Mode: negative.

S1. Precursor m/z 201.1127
99.9243 = 6; 112.9395 = 6; 139.1117 = 24 = C9H15O-; 144.9154 = 5; 149.8975 = 4; 157.0865 = 8 = C8H13O3-; 183.1026 = 14 = C10H15O3-; 201.1126 = 100 = C10H17O4- (precursor)
Call: Composition C10H17O4-; not identified further. This scan alone may not settle the call. (p = 0.90) The spectrum may be mixed. Retention 1350 s. Energy setting: 25.

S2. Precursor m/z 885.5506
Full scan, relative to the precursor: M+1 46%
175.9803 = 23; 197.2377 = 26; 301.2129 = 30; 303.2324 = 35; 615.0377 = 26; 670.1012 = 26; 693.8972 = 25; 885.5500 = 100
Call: Tentative composition C47H82O13P-. Retention 1350 s. Energy setting: 25.

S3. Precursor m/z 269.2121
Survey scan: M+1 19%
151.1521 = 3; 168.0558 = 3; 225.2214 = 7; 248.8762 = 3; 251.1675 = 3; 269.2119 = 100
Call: Tentative composition C16H29O3-. Retention 1351 s. Energy setting: 25.

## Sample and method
Species: Mus musculus
Acquired on: Thermo Q Exactive Plus Orbitrap
Preparation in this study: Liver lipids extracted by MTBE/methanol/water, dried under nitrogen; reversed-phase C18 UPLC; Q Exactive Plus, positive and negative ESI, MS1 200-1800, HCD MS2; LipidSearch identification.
Time: 3 h NAC
Treatment: 24 h fasting then N-acetylcysteine
Material: liver
Genotype: wild type
Method: negative mode, reversed phase C18
Title: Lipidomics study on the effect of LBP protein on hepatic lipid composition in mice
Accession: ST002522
